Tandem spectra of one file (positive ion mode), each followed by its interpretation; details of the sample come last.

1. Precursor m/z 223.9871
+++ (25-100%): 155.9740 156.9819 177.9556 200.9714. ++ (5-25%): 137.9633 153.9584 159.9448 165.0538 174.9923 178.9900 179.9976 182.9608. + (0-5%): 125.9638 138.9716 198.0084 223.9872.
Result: Likely inorganic or metal-containing ion. Estimated probability 0.80. RT = 22.9 min

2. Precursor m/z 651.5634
+++ (25-100%): 70.0654 [C4H8N+] 115.0863 [C5H11N2O+]. ++ (5-25%): 116.0703 [C5H10NO2+] 333.2883 [C21H37N2O+] 351.2987 [C21H39N2O2+] 352.2824 [C21H38NO3+] 369.3092 [C21H41N2O3+] 377.3138 [C23H41N2O2+]. + (0-5%): 133.0963 141.0652 159.0757 237.2206 359.3043 378.2981 395.3251 397.3398.
Result: [M+H]+ of C39H74N2O5; a weak lead is CCCCCCCCC=CCCCCCCCCCCCC(=O)OC(CCCCC)CCCCCC(=O)NC(CCCN)C(=O)O or something close to it. Likely class: Carboxylic acids and derivatives. Estimated probability 0.52. RT = 22.8 min

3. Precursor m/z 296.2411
+++ (25-100%): 59.0496 [C3H7O+] 117.0907 [C6H13O2+]. ++ (5-25%): 57.0339 [C3H5O+] 89.0597 [C4H9O2+] 251.1846 [C12H27O5+]. + (0-5%): 52.9966 61.9512 92.1274 175.1325 231.2044 272.9299.
Result: Ion C14H34NO5+, likely [M+NH4]+ of C14H30O5; structure open. Estimated probability 0.71. RT = 22.8 min.
Structure candidates for C14H30O5 [M+NH4]+, most likely first: CCOCC(C)OCC(C)OCC(C)OCC(C)O (0.27); 2-[2-[2-(2-ethoxypropoxy)propoxy]propoxy]propan-1-ol, CCOC(C)COC(C)COC(C)COC(C)CO (0.08); CCOCCCOCCCOCCCOCCCO (in silico) (0.03); not listed (0.62)

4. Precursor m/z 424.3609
+++ (25-100%): 57.0704 [C4H9+] 89.0598 133.0854. ++ (5-25%): 55.0547 [C4H7+] 71.0859 [C5H11+] 74.0968 81.0701 [C6H9+] 83.0859 [C6H11+] 101.0960 [C6H13O+] 123.1164 [C9H15+] 145.1218 [C8H17O2+] 177.1117 189.1481 [C10H21O3+] 202.1071 239.1478 [C10H23O6+] 295.2103 [C14H31O6+] 338.3027 [C21H40NO2+] 368.3495. + (0-5%): 62.0605 69.0701 73.0651 95.0850 102.0912 109.1003 117.0907 151.0961 281.2465 311.2940.
Result: Likely Laureth-5, CCCCCCCCCCCCOCCOCCOCCOCCOCCO or a close isomer (C22H46O6, [M+NH4]+). Estimated probability 0.75. RT = 22.9 min.
Structure candidates for C22H46O6 [M+NH4]+, most likely first: Laureth-5, CCCCCCCCCCCCOCCOCCOCCOCCOCCO (0.32); CCCCCC(C)CCCCCOCCOCCOCCOCCOCCO (0.07); CCCCCCCC(CCCC)OCCOCCOCCOCCOCCO (0.05); CCCCCCCCCCCCC(O)COCCOCCOCCOCCO (0.04); CCCCCCCCOCCOCCOCCOCCOCCOCCCC (0.03); not listed (0.49)

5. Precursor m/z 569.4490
+++ (25-100%): 70.0655 [C4H8N+] 115.0863 [C5H11N2O+]. ++ (5-25%): 129.1015 [C6H13N2O+] 237.2201 [C16H29O+] 333.2887 [C21H37N2O+] 351.2995 [C21H39N2O2+] 352.2841 [C21H38NO3+] 369.3106 [C21H41N2O3+] 551.5572. + (0-5%): 74.0969 84.0809 89.0598 116.0704 141.0656 269.2664 309.2155 315.2286 327.2265 [C17H31N2O4+] 345.2389 457.2793 551.4395 569.4535 [C32H61N2O6+ (precursor)].
Result: Ion C32H61N2O6+, likely [M+H]+ of C32H60N2O6; structure open. Likely class: Carboxylic acids and derivatives. Estimated probability 0.76. RT = 22.9 min

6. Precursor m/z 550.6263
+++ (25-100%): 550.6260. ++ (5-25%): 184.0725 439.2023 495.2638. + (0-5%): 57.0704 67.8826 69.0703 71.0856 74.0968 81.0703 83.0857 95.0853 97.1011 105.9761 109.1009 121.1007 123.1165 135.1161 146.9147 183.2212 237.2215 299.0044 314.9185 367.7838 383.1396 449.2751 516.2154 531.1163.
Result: By mass alone: 135.1161 C10H15+, 123.1165 C9H15+, 121.1007 C9H13+, 109.1009 C8H13+, 97.1011 C7H13+, 95.0853 C7H11+, 83.0857 C6H11+, 81.0703 C6H9+, 74.0968 C4H12N+, 71.0856 C5H11+, 69.0703 C5H9+, 57.0704 C4H9+. No confident formula. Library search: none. RT = 22.8 min

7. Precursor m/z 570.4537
+++ (25-100%): 71.0858 [C5H11+] 85.1013 [C6H13+] 89.0598 [C4H9O2+] 115.0863 133.0857 [C6H13O3+]. ++ (5-25%): 57.0702 [C4H9+] 60.0448 70.0653 87.0440 [C4H7O2+] 109.0121 [C2H5O5+] 111.1169 [C8H15+] 114.9108 116.0891 159.8642 177.1114 [C8H17O4+] 429.9897.
Result: [M+NH4]+ of C29H60O9; a weak lead is CCCCCCCCCCCCCOCCOCCOCCOCCOCCOCCOCCOCCO or something close to it. Likely class: Organooxygen compounds. Estimated probability 0.52. RT = 22.7 min.
Structure candidates for C29H60O9 [M+NH4]+, most likely first: CCCCCCCCCCCCCOCCOCCOCCOCCOCCOCCOCCOCCO (0.52); CC(C)CCCCCCCCCCOCCOCCOCCOCCOCCOCCOCCOCCO (0.05); CCCCCCCCCCCC(C)OCCOCCOCCOCCOCCOCCOCCOCCO (0.04); not listed (0.39)

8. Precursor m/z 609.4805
+++ (25-100%): 70.0655 [C4H8N+] 115.0863 [C5H11N2O+] 295.2002 [C16H27N2O3+]. ++ (5-25%): 116.0703 [C5H10NO2+] 135.1162 [C10H15+] 277.1897 [C16H25N2O2+] 296.1846 [C16H26NO4+] 313.2107 [C16H29N2O4+]. + (0-5%): 69.0702 133.0967 141.0654 153.1269 157.0963 159.0760 184.0729 199.1322 239.0943 249.1952 331.2215 [C16H31N2O5+] 355.0675 411.3544 497.2679 591.4724.
Result: Ion C35H65N2O6+, likely [M+H]+ of C35H64N2O6; structure open. Likely class: Carboxylic acids and derivatives. Estimated probability 0.81. RT = 22.7 min

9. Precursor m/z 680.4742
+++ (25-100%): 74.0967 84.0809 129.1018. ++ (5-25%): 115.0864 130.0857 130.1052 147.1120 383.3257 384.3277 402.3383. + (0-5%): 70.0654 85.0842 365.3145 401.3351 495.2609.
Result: By mass alone: 147.1120 C6H15N2O2+, 115.0864 C5H11N2O+, 84.0809 C5H10N+, 74.0967 C4H12N+. Commonly read as 84.0809 (lysine or pipecolate immonium), though other structures fit. No confident formula. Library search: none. RT = 22.9 min

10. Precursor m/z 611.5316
+++ (25-100%): 84.0809 [C5H10N+] 129.1017 [C6H13N2O+] 369.3092 [C21H41N2O3+]. ++ (5-25%): 130.0857 [C6H12NO2+] 147.1120 [C6H15N2O2+] 223.2045 [C15H27O+] 306.2779 [C20H36NO+] 308.2931 [C20H38NO+] 333.2878 [C21H37N2O+] 351.2990 [C21H39N2O2+] 352.2829 [C21H38NO3+] 371.3255 [C21H43N2O3+] 383.3247 [C22H43N2O3+] 387.3199 [C21H43N2O4+] 611.5327 [C36H71N2O5+ (precursor)]. + (0-5%): 69.0702 83.0857 97.1011 101.1072 111.1167 155.0808 [C7H11N2O2+] 173.0917 401.3366.
Result: [M+H]+ of C36H70N2O5; a weak lead is 5-amino-2-(9-undecanoyloxyicosanoylamino)pentanoic acid, CCCCCCCCCCCC(CCCCCCCC(=O)NC(CCCN)C(=O)O)OC(=O)CCCCCCCCCC or something close to it. Estimated probability 0.53. RT = 22.8 min

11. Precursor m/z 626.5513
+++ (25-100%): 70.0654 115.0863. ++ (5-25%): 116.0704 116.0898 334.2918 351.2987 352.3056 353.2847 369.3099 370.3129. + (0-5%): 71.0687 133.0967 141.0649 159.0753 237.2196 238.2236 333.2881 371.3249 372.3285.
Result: [M+H]+ of C37H72N2O5; a weak lead is CCCCCCCCCCCCCCCC(=O)OC(CCCCCCCCCCCCC)CC(=O)NC(CCCN)C(=O)O or something close to it. What was isolated is the M+1 isotope of that ion. Estimated probability 0.52. RT = 22.7 min

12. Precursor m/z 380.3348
+++ (25-100%): 57.0705 [C4H9+] 89.0598 133.0853. ++ (5-25%): 67.0362 71.0859 [C5H11+] 85.1013 [C6H13+] 107.0701 [C4H11O3+] 195.1223 [C8H19O5+]. + (0-5%): 67.0398 73.0655 97.1009 151.0961 177.1122 363.3061 380.3365 [C20H46NO5+ (precursor)].
Result: Likely 3,6,9,12-Tetraoxatetracosan-1-ol, CCCCCCCCCCCCOCCOCCOCCOCCO or a close isomer (C20H42O5, [M+NH4]+). Likely class: Organooxygen compounds. Estimated probability 0.81. RT = 22.8 min.
Structure candidates for C20H42O5 [M+NH4]+, most likely first: 3,6,9,12-Tetraoxatetracosan-1-ol, CCCCCCCCCCCCOCCOCCOCCOCCO (0.81); 2-[2-[2-[2-(5-methylundecoxy)ethoxy]ethoxy]ethoxy]ethanol, CCCCCCC(C)CCCCOCCOCCOCCOCCO (0.05); not listed (0.14)

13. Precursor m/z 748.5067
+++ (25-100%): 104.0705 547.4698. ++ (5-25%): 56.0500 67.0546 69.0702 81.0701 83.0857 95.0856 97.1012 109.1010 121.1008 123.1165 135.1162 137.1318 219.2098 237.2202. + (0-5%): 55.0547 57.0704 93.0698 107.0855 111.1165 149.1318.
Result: By mass alone: 137.1318 C10H17+, 135.1162 C10H15+, 123.1165 C9H15+, 121.1008 C9H13+, 109.1010 C8H13+, 104.0705 C4H10NO2+, 97.1012 C7H13+, 95.0856 C7H11+, 83.0857 C6H11+, 81.0701 C6H9+, 69.0702 C5H9+, 67.0546 C5H7+, 56.0500 C3H6N+. Candidate ion formulas, none certain: C39H75NO10P+ 0.29. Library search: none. RT = 22.9 min

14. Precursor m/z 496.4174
+++ (25-100%): 57.0703 [C4H9+] 71.0857 [C5H11+] 89.0597 133.0852. ++ (5-25%): 58.0655 67.8842 74.0963 85.1011 [C6H13+] 123.1159 [C9H15+] 155.0061 177.1113 184.0734 311.2943 340.3210 368.3501 [C23H46NO2+] 383.1405 440.2035.
Result: [M+NH4]+ of C26H54O7; a weak lead is 3,6,9,12,15,18-Hexaoxadotriacontan-1-ol, CCCCCCCCCCCCCCOCCOCCOCCOCCOCCOCCO or something close to it. Estimated probability 0.52. RT = 22.7 min.
Structure candidates for C26H54O7 [M+NH4]+, most likely first: 3,6,9,12,15,18-Hexaoxadotriacontan-1-ol, CCCCCCCCCCCCCCOCCOCCOCCOCCOCCOCCO (0.34); not listed (0.66)

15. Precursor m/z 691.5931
+++ (25-100%): 70.0654 [C4H8N+] 115.0863 [C5H11N2O+]. ++ (5-25%): 116.0703 [C5H10NO2+] 359.3037 [C23H39N2O+] 377.3140 [C23H41N2O2+] 378.2985 [C23H40NO3+] 395.3247 [C23H43N2O3+]. + (0-5%): 81.0700 95.0854 133.0964 141.0652 159.0754 263.2356 411.3572 413.3357.
Result: [M+H]+ of C42H78N2O5; a weak lead is CCCCCC=CCC=CCCCCCCCCCC(=O)OC(CCCCCCCC)CCCCCCCC(=O)NC(CCCN)C(=O)O or something close to it. Estimated probability 0.53. RT = 22.8 min

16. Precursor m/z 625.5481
+++ (25-100%): 70.0655 [C4H8N+] 115.0863 [C5H11N2O+]. ++ (5-25%): 116.0703 [C5H10NO2+] 237.2198 [C16H29O+] 333.2879 [C21H37N2O+] 351.2986 [C21H39N2O2+] 352.2826 [C21H38NO3+] 369.3092 [C21H41N2O3+]. + (0-5%): 83.0856 133.0965 141.0652 159.0757 371.3250 [C21H43N2O3+] 387.3183.
Result: [M+H]+ of C37H72N2O5; a weak lead is CCCCCCCCCCCCCCCC(=O)OC(CCCCCCCCCCCCC)CC(=O)NC(CCCN)C(=O)O or something close to it. Likely class: Carboxylic acids and derivatives. Estimated probability 0.52. RT = 22.7 min.
Structure candidates for C37H72N2O5 [M+H]+, most likely first: CCCCCCCCCCCCCCCC(=O)OC(CCCCCCCCCCCCC)CC(=O)NC(CCCN)C(=O)O (0.42); CCCCCCCCCCCCCCCC(=O)OC(CCCCCCCC)CCCCCCC(=O)NC(CCCN)C(=O)O (0.04); not listed (0.54)

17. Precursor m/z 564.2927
+++ (25-100%): 119.0852 [C9H11+]. ++ (5-25%): 133.0643 [C9H9O+] 184.0725 [C9H12O4+•]. + (0-5%): 81.0702 [C6H9+] 91.0447 117.9777 223.8808 231.0393 283.3463.
Result: Ion formula probably C33H42NO7+. Estimated probability 0.60. RT = 22.7 min

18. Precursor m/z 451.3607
+++ (25-100%): 57.0704 [C4H9+] 71.0859 [C5H11+] 89.0598 133.0853. ++ (5-25%): 85.1014 [C6H13+] 95.0855 [C7H11+]. + (0-5%): 67.8862 73.0649 74.0967 83.0857 97.1013 177.1112.
Result: [M+H]+ of C24H50O7; a weak lead is Hexaethylene glycol monododecyl ether, CCCCCCCCCCCCOCCOCCOCCOCCOCCOCCO or something close to it. Estimated probability 0.55. RT = 22.7 min.
Structure candidates for C24H50O7 [M+H]+, most likely first: Hexaethylene glycol monododecyl ether, CCCCCCCCCCCCOCCOCCOCCOCCOCCOCCO (0.55); not listed (0.45)

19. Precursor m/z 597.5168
+++ (25-100%): 70.0654 [C4H8N+] 115.0863 [C5H11N2O+]. ++ (5-25%): 116.0703 [C5H10NO2+] 319.2726 [C20H35N2O+] 337.2832 [C20H37N2O2+] 338.2669 [C20H36NO3+] 355.2936 [C20H39N2O3+]. + (0-5%): 83.0856 95.0853 133.0964 141.0648 159.0754 223.2044 351.2986 352.2826 357.3090 [C20H41N2O3+] 373.3022 485.3123 541.3780.
Result: Ion C35H69N2O5+, likely [M+H]+ of C35H68N2O5; structure open. Likely class: Carboxylic acids and derivatives. Estimated probability 1.00. RT = 22.8 min.
Structure candidates for C35H68N2O5 [M+H]+, most likely first: CCCCCCCCCCCCC(CC(=O)NC(CCCN)C(=O)O)OC(=O)CCCCCCCCCCCC(C)C (in silico) (0.10); CC(C)CCCCCCCCCCCC(=O)OC(CCCCCCCCCC(C)C)CC(=O)NC(CCCN)C(=O)O (in silico) (0.05); CCCCCCCCCCCCCCC(=O)OC(CCCCCCC)CCCCCCC(=O)NC(CCCN)C(=O)O (0.03); 5-amino-2-(9-undecanoyloxynonadecanoylamino)pentanoic acid, CCCCCCCCCCC(=O)OC(CCCCCCCCCC)CCCCCCCC(=O)NC(CCCN)C(=O)O (0.03); not listed (0.79)

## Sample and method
Organism or sample type: Postechiella marina
Instrument: Q Exactive Plus
Preparation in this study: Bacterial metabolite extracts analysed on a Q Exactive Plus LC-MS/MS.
This injection: setting: Wadden Sea isolate; material: bacterial metabolite extract
Dataset: microbeMASST submission MPI Bremen
Keywords: Bacteria, Metabolite extract
